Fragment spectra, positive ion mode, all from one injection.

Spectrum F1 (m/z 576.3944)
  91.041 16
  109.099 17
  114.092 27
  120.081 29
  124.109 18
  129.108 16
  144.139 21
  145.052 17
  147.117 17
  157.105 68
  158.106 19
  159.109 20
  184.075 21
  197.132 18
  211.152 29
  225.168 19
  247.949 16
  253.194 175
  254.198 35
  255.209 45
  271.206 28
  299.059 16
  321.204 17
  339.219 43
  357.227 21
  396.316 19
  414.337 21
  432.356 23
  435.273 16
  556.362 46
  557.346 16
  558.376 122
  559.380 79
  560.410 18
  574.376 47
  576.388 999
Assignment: C33H54NO7+; most likely C33H53NO7 as [M+H]+. No structure assigned. Observed at 2.6 min.

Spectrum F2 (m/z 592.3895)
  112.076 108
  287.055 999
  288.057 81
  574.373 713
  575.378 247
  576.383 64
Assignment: Fragments: 574.373 C33H52NO7+, 287.055 C15H11O6+, 112.076 C6H10NO+. C33H54NO8+; most likely C33H53NO8 as [M+H]+. No structure assigned. Likely class: Steroids and steroid derivatives. Estimated probability 0.70. Observed at 2.2 min.
Ranked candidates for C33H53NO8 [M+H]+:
Edpetiline, CC1CCC2N(C1)CC1C3CC4C(CC(=O)C5CC(OC6OC(CO)C(O)C(O)C6O)CCC54C)C3CCC1C2(C)O (11%)
CC1CNC2C(C)C3C(CC4C5CC=C6CC(OC7OC(CO)C(O)C(O)C7O)CCC6(C)C5CCC43C)OC2(O)C1 (in silico) (10%)
something else (79%)

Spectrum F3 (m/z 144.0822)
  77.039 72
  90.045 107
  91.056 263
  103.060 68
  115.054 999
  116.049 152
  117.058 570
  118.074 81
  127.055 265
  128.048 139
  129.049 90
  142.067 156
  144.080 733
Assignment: The ion is C10H10N+. A better scan would help confirm this. Estimated probability 0.98. Observed at 0.8 min.

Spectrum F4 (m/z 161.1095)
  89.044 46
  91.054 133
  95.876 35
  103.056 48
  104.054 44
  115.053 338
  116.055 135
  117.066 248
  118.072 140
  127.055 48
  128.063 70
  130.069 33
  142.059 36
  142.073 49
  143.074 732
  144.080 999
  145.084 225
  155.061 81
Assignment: [M+H]+ of C10H12N2, probably Tryptamine, NCCc1c[nH]c2ccccc12. Likely class: Indoles and derivatives. Estimated probability 0.83. Observed at 0.9 min.
Ranked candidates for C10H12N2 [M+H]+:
Tryptamine, NCCc1c[nH]c2ccccc12 (83%)
something else (17%)

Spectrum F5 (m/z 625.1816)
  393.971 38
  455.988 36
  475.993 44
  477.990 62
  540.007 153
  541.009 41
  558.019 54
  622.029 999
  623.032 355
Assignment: The ion is C28H33O16+. Much of the strong signal is not assigned to this ion. Observed at 2.2 min.

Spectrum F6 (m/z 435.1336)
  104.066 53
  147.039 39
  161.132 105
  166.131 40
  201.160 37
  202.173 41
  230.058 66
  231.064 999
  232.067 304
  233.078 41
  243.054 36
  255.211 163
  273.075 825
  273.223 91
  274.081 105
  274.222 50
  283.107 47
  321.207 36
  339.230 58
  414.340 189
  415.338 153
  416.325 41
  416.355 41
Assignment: Ion formula probably C25H20N2NaO4+. This ion alone may not settle the call. Estimated probability 0.64. Observed at 2.4 min.

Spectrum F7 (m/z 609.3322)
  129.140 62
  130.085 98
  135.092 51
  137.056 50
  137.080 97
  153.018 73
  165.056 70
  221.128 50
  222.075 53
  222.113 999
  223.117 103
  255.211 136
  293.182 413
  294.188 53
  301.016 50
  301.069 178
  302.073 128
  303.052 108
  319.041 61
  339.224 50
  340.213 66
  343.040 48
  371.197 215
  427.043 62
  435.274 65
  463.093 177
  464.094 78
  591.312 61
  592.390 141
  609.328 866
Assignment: C33H45N4O7+; most likely C33H44N4O7 as [M+H]+. No structure assigned. A better scan would help confirm this. Estimated probability 0.72. Observed at 2.5 min.

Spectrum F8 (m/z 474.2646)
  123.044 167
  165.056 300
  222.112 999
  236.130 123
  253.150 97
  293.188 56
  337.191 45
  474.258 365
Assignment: [M+H]+ of C25H35N3O6, probably Di-dihydrocaffeoyl spermidine, O=C(CCc1ccc(O)c(O)c1)NCCCCNCCCNC(=O)CCc1ccc(O)c(O)c1. Likely class: Phenols. Estimated probability 0.81. Observed at 0.8 min.
Ranked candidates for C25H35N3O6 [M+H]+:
Di-dihydrocaffeoyl spermidine, O=C(CCc1ccc(O)c(O)c1)NCCCCNCCCNC(=O)CCc1ccc(O)c(O)c1 (81%)
NCCCCN(CCCNC(=O)CCc1ccc(O)c(O)c1)C(=O)CCc1ccc(O)c(O)c1 (6%)
NCCCNCCCCN(C(=O)CCc1ccc(O)c(O)c1)C(=O)CCc1ccc(O)c(O)c1 (3%)
NCCCN(CCCCNC(=O)CCc1ccc(O)c(O)c1)C(=O)CCc1ccc(O)c(O)c1 (3%)
something else (7%)

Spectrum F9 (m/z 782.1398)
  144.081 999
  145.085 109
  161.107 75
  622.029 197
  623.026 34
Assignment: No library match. No formula scored well. Small ions: 161.107 C10H13N2+, 144.081 C10H10N+. Observed at 0.8 min.

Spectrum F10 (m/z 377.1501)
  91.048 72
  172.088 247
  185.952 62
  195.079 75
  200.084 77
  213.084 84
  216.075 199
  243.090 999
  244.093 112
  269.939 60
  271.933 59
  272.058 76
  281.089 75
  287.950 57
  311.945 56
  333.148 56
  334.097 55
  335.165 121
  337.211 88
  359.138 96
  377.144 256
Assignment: The ion is C17H21N4O6+. A better scan would help confirm this. Observed at 0.9 min.

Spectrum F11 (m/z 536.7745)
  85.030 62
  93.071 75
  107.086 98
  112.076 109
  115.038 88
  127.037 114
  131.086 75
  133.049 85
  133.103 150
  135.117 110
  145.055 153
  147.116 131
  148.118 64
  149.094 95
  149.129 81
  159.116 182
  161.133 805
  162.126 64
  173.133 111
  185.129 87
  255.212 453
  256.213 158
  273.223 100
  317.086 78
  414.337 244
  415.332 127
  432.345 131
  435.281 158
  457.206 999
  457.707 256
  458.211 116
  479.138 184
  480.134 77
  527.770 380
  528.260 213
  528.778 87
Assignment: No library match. No formula scored well. Small ions: 173.133 C13H17+, 135.117 C10H15+, 112.076 C6H10NO+. Observed at 2.0 min.

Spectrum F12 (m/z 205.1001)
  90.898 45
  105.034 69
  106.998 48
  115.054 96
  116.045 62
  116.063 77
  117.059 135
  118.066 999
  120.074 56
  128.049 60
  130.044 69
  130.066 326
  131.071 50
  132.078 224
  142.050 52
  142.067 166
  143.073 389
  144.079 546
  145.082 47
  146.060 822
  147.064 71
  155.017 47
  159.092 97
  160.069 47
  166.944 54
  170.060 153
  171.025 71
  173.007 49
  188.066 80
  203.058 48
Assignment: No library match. No formula scored well. Neutral losses: H2O + NH3 to 170.060, C2H5NO2 to 130.066. Small ions: 115.054 C9H7+. Observed at 0.7 min.

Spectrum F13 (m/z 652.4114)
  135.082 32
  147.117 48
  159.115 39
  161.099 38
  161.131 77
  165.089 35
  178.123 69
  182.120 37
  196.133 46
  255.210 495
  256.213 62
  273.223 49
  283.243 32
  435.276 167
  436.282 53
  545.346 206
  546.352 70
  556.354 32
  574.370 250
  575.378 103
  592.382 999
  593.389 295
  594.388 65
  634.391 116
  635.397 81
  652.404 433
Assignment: Assigned ions: 575.378 C30H55O10+, 545.346 C32H49O7+, 255.210 C19H27+. Ion formula probably C35H58NO10+. Observed at 2.6 min.

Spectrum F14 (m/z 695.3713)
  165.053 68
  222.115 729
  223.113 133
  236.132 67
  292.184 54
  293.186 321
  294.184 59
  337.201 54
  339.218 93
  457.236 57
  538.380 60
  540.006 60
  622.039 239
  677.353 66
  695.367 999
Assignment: C37H51N4O9+; most likely C37H50N4O9 as [M+H]+. No structure assigned. Likely class: Phenols. A better scan would help confirm this. Estimated probability 0.92. Observed at 1.4 min.
Ranked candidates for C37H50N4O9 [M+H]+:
NCCCN(CCCCN(CCCNC(=O)CCc1ccc(O)c(O)c1)C(=O)CCc1ccc(O)c(O)c1)C(=O)CCc1ccc(O)c(O)c1 (17%)
O=C(CCc1ccc(O)c(O)c1)NCCCNCCCCN(CCCNC(=O)CCc1ccc(O)c(O)c1)C(=O)CCc1ccc(O)c(O)c1 (in silico) (17%)
something else (66%)

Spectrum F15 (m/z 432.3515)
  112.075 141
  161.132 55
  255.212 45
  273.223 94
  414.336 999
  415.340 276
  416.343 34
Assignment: Fragment formulas: 414.336 C27H44NO2+, 255.212 C19H27+, 161.132 C12H17+, 112.075 C6H10NO+. Tentatively CC1CNC2C(C)C3C(CC4C5CCC6CC(O)CCC6(C)C5CCC43C)OC2(O)C1 or a related isomer (C27H45NO3, [M+H]+). Likely class: Steroids and steroid derivatives. Estimated probability 0.51. Observed at 2.3 min.
Ranked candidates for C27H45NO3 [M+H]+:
CC1CNC2C(C)C3C(CC4C5CCC6CC(O)CCC6(C)C5CCC43C)OC2(O)C1 (19%)
CC1CNC2(CC1O)OC1CC3C4CCC5CC(O)CCC5(C)C4CCC3(C)C1C2C (6%)
Peimine, CC1CCC2N(C1)CC1C3CC4C(CC(O)C5CC(O)CCC54C)C3CCC1C2(C)O (3%)
something else (72%)

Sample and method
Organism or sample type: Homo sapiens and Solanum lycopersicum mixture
MS platform: maXis
Sample metadata: serum percent: 0; extract: 70/30 methanol/water, SPE Oasis HLB; material: mixture of human serum (NIST SRM 1950), human fecal extracts and tomato seedling extract
Project: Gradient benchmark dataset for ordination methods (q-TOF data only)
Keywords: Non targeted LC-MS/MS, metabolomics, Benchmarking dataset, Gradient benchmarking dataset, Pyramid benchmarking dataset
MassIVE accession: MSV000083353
